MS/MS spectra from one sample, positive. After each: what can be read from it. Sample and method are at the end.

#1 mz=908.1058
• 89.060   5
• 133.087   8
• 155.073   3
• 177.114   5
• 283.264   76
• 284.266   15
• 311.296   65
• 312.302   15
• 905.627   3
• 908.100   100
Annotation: Small ions: 89.060 C4H9O2+. Formula: undetermined. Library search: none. RT = 11.5 min

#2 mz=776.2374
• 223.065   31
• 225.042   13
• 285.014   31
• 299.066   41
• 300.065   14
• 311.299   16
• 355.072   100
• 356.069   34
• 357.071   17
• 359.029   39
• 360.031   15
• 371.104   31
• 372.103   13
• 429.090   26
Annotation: Reads as siloxane background ion. Confidence 0.95. RT = 10.0 min

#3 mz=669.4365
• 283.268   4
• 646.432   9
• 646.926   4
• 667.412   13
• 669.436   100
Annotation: Tentative composition C40H61O8+. A better scan would help confirm this. RT = 9.3 min

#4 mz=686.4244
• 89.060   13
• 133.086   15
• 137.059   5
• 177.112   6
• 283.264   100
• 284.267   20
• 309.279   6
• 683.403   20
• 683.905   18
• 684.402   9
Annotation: Small ions: 89.060 C4H9O2+. Formula: undetermined. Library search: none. RT = 7.5 min

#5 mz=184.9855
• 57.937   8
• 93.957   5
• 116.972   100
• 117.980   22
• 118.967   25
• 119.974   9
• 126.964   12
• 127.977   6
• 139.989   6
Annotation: Reads as inorganic or metal-containing ion. Confidence 0.80. RT = 11.9 min

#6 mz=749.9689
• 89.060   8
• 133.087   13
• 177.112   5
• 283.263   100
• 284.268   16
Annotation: Small ions: 89.060 C4H9O2+. Formula: undetermined. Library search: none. RT = 7.6 min

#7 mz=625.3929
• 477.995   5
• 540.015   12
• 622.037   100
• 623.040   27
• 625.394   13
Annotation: Tentative composition C34H57O10+. The call may need more than this one scan. Some main peaks are unassigned, so the spectrum may be mixed. RT = 8.6 min

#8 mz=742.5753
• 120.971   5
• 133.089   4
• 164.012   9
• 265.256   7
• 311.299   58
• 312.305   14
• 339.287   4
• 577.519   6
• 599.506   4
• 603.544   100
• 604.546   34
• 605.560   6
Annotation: Tentative composition C42H81NO7P+. The call may need more than this one scan. RT = 9.0 min

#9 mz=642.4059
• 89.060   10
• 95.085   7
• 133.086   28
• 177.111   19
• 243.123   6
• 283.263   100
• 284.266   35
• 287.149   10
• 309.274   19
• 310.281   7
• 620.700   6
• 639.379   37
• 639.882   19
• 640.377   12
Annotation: Small ions: 95.085 C7H11+, 89.060 C4H9O2+. Formula: undetermined. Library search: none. RT = 7.5 min

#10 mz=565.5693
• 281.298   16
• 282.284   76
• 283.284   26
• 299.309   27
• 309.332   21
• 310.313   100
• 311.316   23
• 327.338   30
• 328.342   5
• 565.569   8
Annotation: Tentative composition C36H73N2O2+. The call may need more than this one scan. RT = 9.2 min

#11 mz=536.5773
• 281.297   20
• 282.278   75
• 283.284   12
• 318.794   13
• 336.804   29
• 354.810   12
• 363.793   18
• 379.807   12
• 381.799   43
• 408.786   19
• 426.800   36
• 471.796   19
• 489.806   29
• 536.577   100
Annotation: Reads as inorganic or metal-containing ion. Confidence 0.80. RT = 11.9 min

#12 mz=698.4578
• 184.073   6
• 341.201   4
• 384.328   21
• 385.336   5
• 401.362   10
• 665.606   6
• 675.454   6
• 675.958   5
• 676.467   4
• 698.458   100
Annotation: Reads as siloxane background ion. A better scan would help confirm this. Confidence 0.93. RT = 9.5 min

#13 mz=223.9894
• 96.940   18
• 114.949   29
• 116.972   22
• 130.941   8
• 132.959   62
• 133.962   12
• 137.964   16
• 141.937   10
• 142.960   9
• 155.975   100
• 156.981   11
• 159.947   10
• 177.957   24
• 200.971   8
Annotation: Reads as inorganic or metal-containing ion. Confidence 0.80. RT = 12.2 min

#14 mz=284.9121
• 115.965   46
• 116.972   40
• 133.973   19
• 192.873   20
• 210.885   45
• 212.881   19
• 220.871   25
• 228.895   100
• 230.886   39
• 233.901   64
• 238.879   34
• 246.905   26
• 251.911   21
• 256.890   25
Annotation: Reads as inorganic or metal-containing ion. Confidence 0.80. RT = 11.8 min

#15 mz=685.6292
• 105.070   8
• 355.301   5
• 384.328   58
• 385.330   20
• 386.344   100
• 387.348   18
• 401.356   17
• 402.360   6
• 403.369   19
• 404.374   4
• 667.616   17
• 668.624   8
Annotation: Tentative composition C44H81N2O3+. RT = 10.5 min

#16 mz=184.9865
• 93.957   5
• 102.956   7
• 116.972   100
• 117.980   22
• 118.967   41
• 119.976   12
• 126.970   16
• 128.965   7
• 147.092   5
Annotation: Reads as inorganic or metal-containing ion. Confidence 0.80. RT = 11.2 min

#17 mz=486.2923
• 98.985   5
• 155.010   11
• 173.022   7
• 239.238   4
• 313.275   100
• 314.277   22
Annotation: Tentatively the lipid LPG 16:0 (C22H45O9P, [M+H]+). What was isolated is the M+1 isotope of that ion. Confidence 0.61. RT = 6.7 min

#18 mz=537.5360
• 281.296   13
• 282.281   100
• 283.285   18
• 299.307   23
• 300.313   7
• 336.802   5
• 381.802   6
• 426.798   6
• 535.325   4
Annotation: Tentatively N-[2-(hexadecanoylamino)ethyl]hexadecanamide, CCCCCCCCCCCCCCCC(=O)NCCNC(=O)CCCCCCCCCCCCCCC or a related isomer (C34H68N2O2, [M+H]+). Likely class: Fatty Acyls. Confidence 0.66. RT = 11.3 min.
Fragment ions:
  281.296 = C18H37N2+
  282.281 = C18H36NO+
  299.307 = C18H39N2O+
Ranked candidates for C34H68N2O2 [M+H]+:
  66% N-[2-(hexadecanoylamino)ethyl]hexadecanamide, CCCCCCCCCCCCCCCC(=O)NCCNC(=O)CCCCCCCCCCCCCCC
  34% not listed

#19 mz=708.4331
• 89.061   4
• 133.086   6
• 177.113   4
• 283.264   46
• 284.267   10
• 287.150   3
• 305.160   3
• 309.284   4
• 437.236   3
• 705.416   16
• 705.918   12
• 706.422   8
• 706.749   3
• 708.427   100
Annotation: Formula: undetermined. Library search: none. RT = 7.5 min

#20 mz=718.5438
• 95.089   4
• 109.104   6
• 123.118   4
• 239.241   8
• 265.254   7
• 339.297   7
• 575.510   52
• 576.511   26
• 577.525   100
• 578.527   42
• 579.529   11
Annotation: Ion formula C39H77NO8P+; adduct and structure open. RT = 9.4 min

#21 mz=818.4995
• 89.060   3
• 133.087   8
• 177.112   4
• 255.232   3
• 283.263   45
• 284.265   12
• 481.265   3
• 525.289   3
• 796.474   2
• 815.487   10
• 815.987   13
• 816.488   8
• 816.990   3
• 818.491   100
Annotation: Small ions: 89.060 C4H9O2+. Formula: undetermined. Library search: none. RT = 7.5 min

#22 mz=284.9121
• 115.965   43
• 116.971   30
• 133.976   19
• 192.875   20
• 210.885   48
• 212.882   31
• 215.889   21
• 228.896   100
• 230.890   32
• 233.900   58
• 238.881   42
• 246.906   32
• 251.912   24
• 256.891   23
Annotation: Reads as inorganic or metal-containing ion. Confidence 0.80. RT = 10.7 min

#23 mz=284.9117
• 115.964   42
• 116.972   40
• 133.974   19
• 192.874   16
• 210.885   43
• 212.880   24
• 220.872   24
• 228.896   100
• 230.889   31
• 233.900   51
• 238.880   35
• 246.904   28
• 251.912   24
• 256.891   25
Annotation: Reads as inorganic or metal-containing ion. Confidence 0.80. RT = 11.2 min

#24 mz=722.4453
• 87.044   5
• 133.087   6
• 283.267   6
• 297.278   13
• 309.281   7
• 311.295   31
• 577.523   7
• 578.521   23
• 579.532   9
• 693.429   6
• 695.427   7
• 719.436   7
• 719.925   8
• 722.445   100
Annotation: Small ions: 87.044 C4H7O2+. Formula: undetermined. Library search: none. RT = 7.9 min

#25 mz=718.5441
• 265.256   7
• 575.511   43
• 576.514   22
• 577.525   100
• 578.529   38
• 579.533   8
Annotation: Ion formula C39H77NO8P+; adduct and structure open. RT = 8.9 min

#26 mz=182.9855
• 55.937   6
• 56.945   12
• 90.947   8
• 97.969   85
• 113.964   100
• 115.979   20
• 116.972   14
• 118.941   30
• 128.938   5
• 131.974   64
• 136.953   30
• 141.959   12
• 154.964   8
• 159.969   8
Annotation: Reads as inorganic or metal-containing ion. Confidence 0.80. RT = 12.4 min

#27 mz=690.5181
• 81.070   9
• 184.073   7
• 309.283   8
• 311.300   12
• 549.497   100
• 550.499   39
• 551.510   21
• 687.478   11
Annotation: Losses from the precursor: C2H8NO4P to 549.497. Small ions: 81.070 C6H9+. Formula: undetermined. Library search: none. RT = 8.5 min

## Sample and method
Organism: Leptospira
MS platform: maXis
Medium: medium with vitamin B12
Method: C18 LC-MS/MS positive mode, maXis
Strain: Paris
Data set: Leptospira-media-test
